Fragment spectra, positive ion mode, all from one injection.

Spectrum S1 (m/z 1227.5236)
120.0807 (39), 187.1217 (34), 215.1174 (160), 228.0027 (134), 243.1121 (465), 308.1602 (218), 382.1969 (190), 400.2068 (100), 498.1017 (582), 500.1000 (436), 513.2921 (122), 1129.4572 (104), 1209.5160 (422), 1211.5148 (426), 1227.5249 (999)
Mass differences fit H2O to 1209.5160. Fragments with one fitting formula: 120.0807 C8H10N+. Formula: undetermined. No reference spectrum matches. Retention 9.2 min.

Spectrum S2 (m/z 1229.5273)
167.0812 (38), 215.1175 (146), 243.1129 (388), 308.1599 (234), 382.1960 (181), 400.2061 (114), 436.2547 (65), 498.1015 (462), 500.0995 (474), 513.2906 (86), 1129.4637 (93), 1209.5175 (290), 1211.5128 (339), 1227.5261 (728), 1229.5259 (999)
Mass differences fit H2O to 1211.5128, HF to 1209.5175. Fragments with one fitting formula: 167.0812 C8H11N2O2+. Formula: undetermined. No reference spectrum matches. Retention 9.3 min.

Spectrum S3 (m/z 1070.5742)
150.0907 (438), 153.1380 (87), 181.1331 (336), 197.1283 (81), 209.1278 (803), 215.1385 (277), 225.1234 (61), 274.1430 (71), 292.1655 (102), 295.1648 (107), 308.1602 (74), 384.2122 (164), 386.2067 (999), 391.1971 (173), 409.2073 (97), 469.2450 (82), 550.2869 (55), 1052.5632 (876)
Mass differences fit H2O to 1052.5632. Fragments with one fitting formula: 153.1380 C9H17N2+. Formula: undetermined. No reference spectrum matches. Retention 9.4 min.

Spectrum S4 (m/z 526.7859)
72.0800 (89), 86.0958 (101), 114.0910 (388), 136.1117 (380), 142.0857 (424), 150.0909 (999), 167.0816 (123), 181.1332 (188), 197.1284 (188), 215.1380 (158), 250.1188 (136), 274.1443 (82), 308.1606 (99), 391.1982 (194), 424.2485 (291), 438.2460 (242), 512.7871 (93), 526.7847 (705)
Fragments with one fitting formula: 136.1117 C9H14N+, 86.0958 C5H12N+, 72.0800 C4H10N+. Formula: undetermined. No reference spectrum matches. Retention 9.4 min.

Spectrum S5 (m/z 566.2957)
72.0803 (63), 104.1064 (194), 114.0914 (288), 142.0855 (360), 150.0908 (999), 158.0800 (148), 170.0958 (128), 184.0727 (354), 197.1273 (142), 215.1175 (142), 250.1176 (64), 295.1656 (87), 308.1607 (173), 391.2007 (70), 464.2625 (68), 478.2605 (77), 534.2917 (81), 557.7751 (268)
Fragments with one fitting formula: 170.0958 C12H12N+, 114.0914 C6H12NO+, 104.1064 C5H14NO+, 72.0803 C4H10N+. Formula: undetermined. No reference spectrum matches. Retention 9.4 min.

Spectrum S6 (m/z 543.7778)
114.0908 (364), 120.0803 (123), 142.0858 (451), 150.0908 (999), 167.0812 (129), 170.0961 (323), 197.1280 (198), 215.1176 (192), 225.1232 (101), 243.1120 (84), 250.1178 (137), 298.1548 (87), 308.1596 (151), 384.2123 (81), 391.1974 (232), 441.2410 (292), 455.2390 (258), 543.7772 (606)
Fragments with one fitting formula: 170.0961 C12H12N+, 167.0812 C8H11N2O2+, 120.0803 C8H10N+. Formula: undetermined. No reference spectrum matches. Retention 9.5 min.

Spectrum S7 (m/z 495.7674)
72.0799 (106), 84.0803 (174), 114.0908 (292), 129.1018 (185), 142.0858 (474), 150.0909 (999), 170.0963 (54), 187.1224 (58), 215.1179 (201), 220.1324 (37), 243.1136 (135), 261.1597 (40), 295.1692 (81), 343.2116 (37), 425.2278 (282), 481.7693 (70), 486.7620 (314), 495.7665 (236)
Fragments with one fitting formula: 170.0963 C12H12N+, 84.0803 C5H10N+, 72.0799 C4H10N+. Formula: undetermined. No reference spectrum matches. Retention 9.9 min.

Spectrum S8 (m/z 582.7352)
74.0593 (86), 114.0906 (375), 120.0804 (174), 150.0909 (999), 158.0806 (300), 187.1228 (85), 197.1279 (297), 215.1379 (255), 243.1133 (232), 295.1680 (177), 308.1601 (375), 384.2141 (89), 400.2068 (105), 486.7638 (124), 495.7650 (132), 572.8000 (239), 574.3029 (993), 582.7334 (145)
Fragments with one fitting formula: 120.0804 C8H10N+, 74.0593 C3H8NO+. Formula: undetermined. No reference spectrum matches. Retention 9.9 min.

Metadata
Species: Dichothrix
Acquired on: impact II
Preparation in this study: Organic extracts (MeOH; BuOH and EtOAc fractions of Dichothrix) analyzed by LC-MS/MS on a Bruker impact II.
Sample: extract: butanol
Project: Sea Urchin Feeding studies
